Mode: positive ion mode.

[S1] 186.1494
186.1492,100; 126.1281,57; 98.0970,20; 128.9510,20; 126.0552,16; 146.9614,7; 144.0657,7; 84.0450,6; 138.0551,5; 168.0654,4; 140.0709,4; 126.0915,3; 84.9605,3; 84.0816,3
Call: Ion C10H20NO2+, likely [M+H]+ of C10H19NO2; structure open. Elutes at 0.7 min.
Fragment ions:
  m/z 186.1492 C10H20NO2+ precursor
  m/z 126.1281 C8H16N+ (C2H4O2 lost)
  m/z 126.0915 C7H12NO+ (C3H8O lost)
  m/z 98.0970 C6H12N+ (C4H8O2 lost)
  m/z 84.0816 C5H10N+
  m/z 84.0450 C4H6NO+

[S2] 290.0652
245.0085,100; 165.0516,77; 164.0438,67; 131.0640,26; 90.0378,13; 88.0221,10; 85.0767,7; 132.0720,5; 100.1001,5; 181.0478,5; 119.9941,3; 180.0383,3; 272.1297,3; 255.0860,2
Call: Losses from the precursor: C2H7N to 245.0085. By mass alone: 85.0767 C4H9N2+. No confident formula. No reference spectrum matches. Elutes at 1.3 min.

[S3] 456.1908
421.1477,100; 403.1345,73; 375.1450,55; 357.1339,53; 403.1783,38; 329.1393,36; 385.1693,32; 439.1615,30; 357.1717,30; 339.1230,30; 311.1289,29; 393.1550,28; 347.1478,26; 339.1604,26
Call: No confident formula. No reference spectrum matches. Elutes at 3.4 min.

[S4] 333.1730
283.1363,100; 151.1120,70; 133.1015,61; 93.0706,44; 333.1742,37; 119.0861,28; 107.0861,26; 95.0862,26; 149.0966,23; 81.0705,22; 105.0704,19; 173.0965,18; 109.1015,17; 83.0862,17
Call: By mass alone: 149.0966 C10H13O+, 133.1015 C10H13+, 119.0861 C9H11+, 109.1015 C8H13+, 107.0861 C8H11+, 105.0704 C8H9+, 95.0862 C7H11+, 93.0706 C7H9+, 83.0862 C6H11+, 81.0705 C6H9+. Ranked ion formulas (unconfirmed): C18H26N2O2P+ 0.12. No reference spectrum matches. Elutes at 3.5 min.

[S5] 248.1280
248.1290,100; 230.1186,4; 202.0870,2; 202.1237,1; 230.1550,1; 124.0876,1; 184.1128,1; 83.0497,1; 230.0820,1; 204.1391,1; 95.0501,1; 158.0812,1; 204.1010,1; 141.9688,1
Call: Ion C14H18NO3+, likely [M+H]+ of C14H17NO3; structure open. Elutes at 1.0 min.
Fragment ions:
  m/z 248.1290 C14H18NO3+ precursor
  m/z 230.1186 C14H16NO2+ (H2O lost)
  m/z 204.1391 C13H18NO+ (CO2 lost)
  m/z 202.1237 C13H16NO+ (CH2O2 lost)
  m/z 202.0870 C12H12NO2+ (C2H6O lost)
  m/z 184.1128 C13H14N+ (CH2O2 + H2O lost)
  m/z 158.0812 C7H12NO3+ (C7H6 lost)
  m/z 95.0501 C6H7O+
  m/z 83.0497 C5H7O+

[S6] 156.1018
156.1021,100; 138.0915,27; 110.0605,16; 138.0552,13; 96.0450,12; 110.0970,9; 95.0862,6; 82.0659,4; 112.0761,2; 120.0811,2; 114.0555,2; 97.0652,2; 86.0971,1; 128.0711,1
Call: Ion C8H14NO2+, likely [M+H]+ of C8H13NO2; structure open. Elutes at 1.7 min.
Fragment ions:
  m/z 156.1021 C8H14NO2+ precursor
  m/z 138.0915 C8H12NO+ (H2O lost)
  m/z 120.0811 C8H10N+ (2 H2O lost)
  m/z 114.0555 C5H8NO2+ (C3H6 lost)
  m/z 112.0761 C6H10NO+ (C2H4O lost)
  m/z 110.0970 C7H12N+ (CH2O2 lost)
  m/z 110.0605 C6H8NO+ (C2H6O lost)
  m/z 97.0652 C6H9O+ (C2H5NO lost)
  m/z 96.0450 C5H6NO+ (C3H8O lost)
  m/z 95.0862 C7H11+ (CH3NO2 lost)
  m/z 86.0971 C5H12N+ (C3H2O2 lost)
  m/z 82.0659 C5H8N+ (C3H6O2 lost)

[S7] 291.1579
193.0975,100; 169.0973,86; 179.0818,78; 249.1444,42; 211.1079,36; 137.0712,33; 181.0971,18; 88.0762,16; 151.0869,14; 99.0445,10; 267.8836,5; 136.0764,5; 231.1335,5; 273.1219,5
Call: By mass alone: 99.0445 C5H7O2+, 88.0762 C4H10NO+. No confident formula. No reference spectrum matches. Elutes at 1.0 min.

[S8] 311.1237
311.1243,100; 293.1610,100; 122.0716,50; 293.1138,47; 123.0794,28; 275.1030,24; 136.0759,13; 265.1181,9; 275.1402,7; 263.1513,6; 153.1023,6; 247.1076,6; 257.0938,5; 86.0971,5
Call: Best ion formula, uncertain: C14H19N2O6+. Elutes at 1.0 min.

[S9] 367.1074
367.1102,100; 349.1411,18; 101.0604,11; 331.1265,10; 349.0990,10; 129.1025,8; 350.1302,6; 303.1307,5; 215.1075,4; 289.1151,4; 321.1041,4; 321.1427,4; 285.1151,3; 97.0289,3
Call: Losses from the precursor: H2O to 349.0990, CH2O2 to 321.1041. By mass alone: 101.0604 C5H9O2+, 97.0289 C5H5O2+. No confident formula. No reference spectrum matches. Elutes at 2.5 min.

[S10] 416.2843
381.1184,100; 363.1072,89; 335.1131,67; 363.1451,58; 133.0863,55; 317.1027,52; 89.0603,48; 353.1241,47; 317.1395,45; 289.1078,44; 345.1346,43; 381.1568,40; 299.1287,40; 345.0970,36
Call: Best ion formula, uncertain: C18H42NO9+. Some main peaks are unassigned, so the spectrum may be mixed. Elutes at 3.0 min.

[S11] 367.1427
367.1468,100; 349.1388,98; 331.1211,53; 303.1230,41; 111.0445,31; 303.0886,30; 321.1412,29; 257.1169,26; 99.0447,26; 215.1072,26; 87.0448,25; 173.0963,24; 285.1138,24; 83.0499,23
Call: By mass alone: 111.0445 C6H7O2+, 99.0447 C5H7O2+, 87.0448 C4H7O2+, 83.0499 C5H7O+. No confident formula. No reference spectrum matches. Elutes at 2.8 min.

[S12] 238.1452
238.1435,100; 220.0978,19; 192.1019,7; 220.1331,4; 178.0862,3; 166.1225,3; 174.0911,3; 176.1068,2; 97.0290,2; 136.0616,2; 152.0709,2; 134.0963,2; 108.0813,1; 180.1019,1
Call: By mass alone: 108.0813 C7H10N+, 97.0290 C5H5O2+. No confident formula. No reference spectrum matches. Elutes at 0.8 min.

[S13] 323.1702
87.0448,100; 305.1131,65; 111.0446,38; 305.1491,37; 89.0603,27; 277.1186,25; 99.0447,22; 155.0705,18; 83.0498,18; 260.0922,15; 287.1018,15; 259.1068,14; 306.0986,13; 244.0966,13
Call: By mass alone: 111.0446 C6H7O2+, 99.0447 C5H7O2+, 89.0603 C4H9O2+, 87.0448 C4H7O2+, 83.0498 C5H7O+. No confident formula. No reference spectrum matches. Elutes at 2.6 min.

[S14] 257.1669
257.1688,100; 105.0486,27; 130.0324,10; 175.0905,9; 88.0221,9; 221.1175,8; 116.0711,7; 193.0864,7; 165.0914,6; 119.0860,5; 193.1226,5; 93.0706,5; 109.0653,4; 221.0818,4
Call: By mass alone: 119.0860 C9H11+, 109.0653 C7H9O+, 93.0706 C7H9+. No confident formula. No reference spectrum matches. Elutes at 3.3 min.

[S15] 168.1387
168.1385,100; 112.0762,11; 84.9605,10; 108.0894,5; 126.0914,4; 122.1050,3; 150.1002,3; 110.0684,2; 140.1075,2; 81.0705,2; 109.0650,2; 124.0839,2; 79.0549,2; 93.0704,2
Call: The ion is C10H18NO+. May be an in-source fragment. Elutes at 3.5 min.

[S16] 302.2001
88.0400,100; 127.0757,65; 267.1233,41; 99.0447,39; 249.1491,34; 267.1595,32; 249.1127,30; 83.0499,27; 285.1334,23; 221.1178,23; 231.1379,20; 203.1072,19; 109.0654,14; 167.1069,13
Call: By mass alone: 109.0654 C7H9O+, 99.0447 C5H7O2+, 88.0400 C3H6NO2+, 83.0499 C5H7O+. No confident formula. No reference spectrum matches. Elutes at 3.4 min.

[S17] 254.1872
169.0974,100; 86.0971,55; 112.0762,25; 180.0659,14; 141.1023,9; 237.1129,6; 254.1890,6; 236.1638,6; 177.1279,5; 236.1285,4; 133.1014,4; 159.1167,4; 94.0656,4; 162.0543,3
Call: Best ion formula, uncertain: C13H24N3O2+. The call may need more than this one scan. Elutes at 3.8 min.
Fragment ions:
  m/z 254.1890 C13H24N3O2+ precursor
  m/z 177.1279 C12H17O+ (CH7N3O lost)
  m/z 169.0974 C8H13N2O2+ (C5H11N lost)
  m/z 141.1023 C7H13N2O+
  m/z 133.1014 C10H13+
  m/z 112.0762 C6H10NO+
  m/z 86.0971 C5H12N+

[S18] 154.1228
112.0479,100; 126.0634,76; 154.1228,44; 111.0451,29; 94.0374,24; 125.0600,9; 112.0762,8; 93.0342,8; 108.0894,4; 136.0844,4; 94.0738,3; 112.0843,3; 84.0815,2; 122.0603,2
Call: The ion is C9H16NO+. May be an in-source fragment. Some main peaks are unassigned, so the spectrum may be mixed. Elutes at 3.3 min.

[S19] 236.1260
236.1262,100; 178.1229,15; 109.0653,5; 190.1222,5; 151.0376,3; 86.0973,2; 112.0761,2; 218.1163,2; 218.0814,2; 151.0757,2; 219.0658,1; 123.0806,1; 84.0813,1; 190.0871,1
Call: Best ion formula, uncertain: C11H19NNaO3+. Elutes at 3.6 min.
Fragment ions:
  m/z 236.1262 C11H19NNaO3+ precursor
  m/z 218.1163 C11H17NNaO2+ (H2O lost)
  m/z 178.1229 C11H16NO+ (H3NaO2 lost)
  m/z 151.0757 C9H11O2+ (C2H8NNaO lost)
  m/z 151.0376 C6H8NaO3+ (C5H11N lost)
  m/z 123.0806 C8H11O+
  m/z 112.0761 C6H10NO+
  m/z 109.0653 C7H9O+
  m/z 86.0973 C5H12N+
  m/z 84.0813 C5H10N+

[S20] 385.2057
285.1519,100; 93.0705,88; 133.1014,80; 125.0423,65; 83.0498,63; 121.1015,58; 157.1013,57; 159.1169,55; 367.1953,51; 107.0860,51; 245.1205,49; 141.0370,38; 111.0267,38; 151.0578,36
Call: Ranked ion formulas (unconfirmed): C21H29N4OS+ 0.85. The first would be C21H28N4OS as [M+H]+. If C21H29N4OS+: main product ions: 367.1953 C21H27N4S+, 159.1169 C12H15+, 157.1013 C12H13+, 151.0578 C9H11S+, 141.0370 C7H9OS+, 133.1014 C10H13+, 125.0423 C7H9S+, 121.1015 C9H13+, 111.0267 C6H7S+, 107.0860 C8H11+, 93.0705 C7H9+, 83.0498 C5H7O+. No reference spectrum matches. Elutes at 3.6 min.

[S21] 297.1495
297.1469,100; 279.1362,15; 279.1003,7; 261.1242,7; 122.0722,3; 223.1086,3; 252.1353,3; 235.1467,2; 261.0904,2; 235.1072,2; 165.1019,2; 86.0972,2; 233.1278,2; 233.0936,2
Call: By mass alone: 122.0722 C6H8N3+, 86.0972 C5H12N+. No confident formula. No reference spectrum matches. Elutes at 0.7 min.

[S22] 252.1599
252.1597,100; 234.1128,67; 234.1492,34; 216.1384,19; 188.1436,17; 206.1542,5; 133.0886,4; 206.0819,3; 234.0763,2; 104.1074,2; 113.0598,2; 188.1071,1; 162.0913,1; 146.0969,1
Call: Ion C14H22NO3+, likely [M+H]+ of C14H21NO3; structure open. Elutes at 1.7 min.
Fragment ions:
  m/z 252.1597 C14H22NO3+ precursor
  m/z 234.1492 C14H20NO2+ (H2O lost)
  m/z 216.1384 C14H18NO+ (2 H2O lost)
  m/z 206.1542 C13H20NO+ (CH2O2 lost)
  m/z 188.1436 C13H18N+ (CH2O2 + H2O lost)

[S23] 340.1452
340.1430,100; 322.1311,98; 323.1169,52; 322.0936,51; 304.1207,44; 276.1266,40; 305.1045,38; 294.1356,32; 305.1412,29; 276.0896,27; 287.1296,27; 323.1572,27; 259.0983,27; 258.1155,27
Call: No confident formula. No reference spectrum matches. Elutes at 2.9 min.

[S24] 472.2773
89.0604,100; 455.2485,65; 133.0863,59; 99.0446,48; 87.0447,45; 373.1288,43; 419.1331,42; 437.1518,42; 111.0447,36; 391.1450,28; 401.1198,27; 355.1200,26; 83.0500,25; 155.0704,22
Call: By mass alone: 133.0863 C6H13O3+, 111.0447 C6H7O2+, 99.0446 C5H7O2+, 89.0604 C4H9O2+, 87.0447 C4H7O2+, 83.0500 C5H7O+. No confident formula. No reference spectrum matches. Elutes at 3.0 min.

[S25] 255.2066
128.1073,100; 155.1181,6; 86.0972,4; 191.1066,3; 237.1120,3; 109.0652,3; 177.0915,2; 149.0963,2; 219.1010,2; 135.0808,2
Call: Best ion formula, uncertain: C14H27N2O2+. Elutes at 3.1 min.
Fragment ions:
  m/z 155.1181 C8H15N2O+
  m/z 128.1073 C7H14NO+
  m/z 86.0972 C5H12N+

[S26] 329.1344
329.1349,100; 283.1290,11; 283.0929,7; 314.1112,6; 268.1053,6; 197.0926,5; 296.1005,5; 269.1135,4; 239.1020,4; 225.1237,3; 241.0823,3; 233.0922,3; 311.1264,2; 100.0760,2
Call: Tentatively CC=C(NC1=C(OC)C(=NCC(=O)O)CC(O)(CO)C1)C(=O)O (C14H20N2O7, [M+H]+). Elutes at 0.8 min.
Fragment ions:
  m/z 329.1349 C14H21N2O7+ precursor
  m/z 314.1112 C13H18N2O7+•
  m/z 311.1264 C14H19N2O6+ (H2O lost)
  m/z 296.1005 C13H16N2O6+•
  m/z 283.1290 C13H19N2O5+ (CH2O2 lost)
  m/z 283.0929 C12H15N2O6+ (C2H6O lost)
  m/z 269.1135 C12H17N2O5+ (C2H4O2 lost)
  m/z 241.0823 C10H13N2O5+ (C4H8O2 lost)
  m/z 233.0922 C12H13N2O3+ (C2H8O4 lost)
  m/z 225.1237 C11H17N2O3+
  m/z 197.0926 C9H13N2O3+
  m/z 100.0760 C5H10NO+
Chance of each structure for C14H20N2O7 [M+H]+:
  CC=C(NC1=C(OC)C(=NCC(=O)O)CC(O)(CO)C1)C(=O)O, p=0.56
  COC1=C(NCC(=O)O)CC(=CO)C=C1NC(C(=O)O)C(C)O, p=0.09
  other, p=0.35

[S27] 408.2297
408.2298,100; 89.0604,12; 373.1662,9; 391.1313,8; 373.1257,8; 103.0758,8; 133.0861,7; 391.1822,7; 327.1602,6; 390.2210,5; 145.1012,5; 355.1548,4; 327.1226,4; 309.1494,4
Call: Losses from the precursor: H2O to 390.2210. By mass alone: 145.1012 C11H13+, 103.0758 C5H11O2+, 89.0604 C4H9O2+. No confident formula. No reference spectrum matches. Elutes at 3.6 min.

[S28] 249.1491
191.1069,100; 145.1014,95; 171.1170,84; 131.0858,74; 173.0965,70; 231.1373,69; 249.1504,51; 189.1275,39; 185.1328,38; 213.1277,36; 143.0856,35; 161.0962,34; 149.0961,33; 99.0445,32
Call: The ion is C15H21O3+. A better scan would help confirm this. Elutes at 3.3 min.
Fragment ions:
  m/z 249.1504 C15H21O3+ precursor
  m/z 213.1277 C15H17O+ (2 H2O lost)
  m/z 191.1069 C12H15O2+ (C3H6O lost)
  m/z 189.1275 C13H17O+ (C2H4O2 lost)
  m/z 185.1328 C14H17+ (CH2O2 + H2O lost)
  m/z 173.0965 C12H13O+ (C3H8O2 lost)
  m/z 171.1170 C13H15+ (C2H6O3 lost)
  m/z 161.0962 C11H13O+ (C4H8O2 lost)
  m/z 149.0961 C10H13O+
  m/z 145.1014 C11H13+
  m/z 143.0856 C11H11+
  m/z 131.0858 C10H11+
  m/z 99.0445 C5H7O2+

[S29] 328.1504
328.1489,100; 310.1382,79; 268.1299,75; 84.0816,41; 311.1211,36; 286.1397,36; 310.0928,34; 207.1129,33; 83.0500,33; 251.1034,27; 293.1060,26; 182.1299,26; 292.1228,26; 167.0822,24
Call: Losses from the precursor: C2H2O to 286.1397, C2H4O2 to 268.1299. By mass alone: 167.0822 C8H11N2O2+, 84.0816 C5H10N+, 83.0500 C5H7O+. No confident formula. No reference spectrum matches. Elutes at 2.5 min.

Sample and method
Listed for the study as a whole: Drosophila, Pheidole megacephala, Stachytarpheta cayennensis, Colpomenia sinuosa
MS platform: Q Exactive
Run details: method: C18 reverse phase, positive mode, Q Exactive; material: seawater dissolved organic matter; extract: methanol (100%); latitude and longitude as deposited: 21.64 N, 158.07 W
Title: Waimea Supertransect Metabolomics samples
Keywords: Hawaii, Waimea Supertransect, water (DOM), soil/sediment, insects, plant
